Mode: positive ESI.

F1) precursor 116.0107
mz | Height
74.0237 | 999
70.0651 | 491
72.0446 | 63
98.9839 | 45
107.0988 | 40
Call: No confident formula. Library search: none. The spectrum may be mixed. RT = 9.2 min Collision energy 57.

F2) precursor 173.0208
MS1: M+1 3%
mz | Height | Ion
98.9842 | 999 | H4O4P+ loss of C3H6O2
Call: Tentatively Glycerol 3-phosphate, O=P(O)(O)OCC(O)CO (C3H9O6P, [M+H]+). RT = 9.0 min Collision energy 57.
Candidates for C3H9O6P [M+H]+, with the chance of each: Glycerol 3-phosphate, O=P(O)(O)OCC(O)CO 52% | Glycerol 2-phosphate, O=P(O)(O)OC(CO)CO 13% | none of these 35%

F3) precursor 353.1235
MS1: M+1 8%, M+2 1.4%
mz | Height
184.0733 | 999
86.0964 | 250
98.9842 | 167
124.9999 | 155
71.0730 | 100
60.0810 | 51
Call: Small ions: 86.0964 C5H12N+, 60.0810 C3H10N+. No confident formula. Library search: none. RT = 9.1 min Collision energy 57.

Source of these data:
Species: Homo sapiens
MS platform: Thermo Q Exactive HF hybrid Orbitrap
Material: A549 cells
Strain: A549
Time: 4 days
Treatment: mock infection (DMEM only)
Sample metadata: genotype: Human
Dataset: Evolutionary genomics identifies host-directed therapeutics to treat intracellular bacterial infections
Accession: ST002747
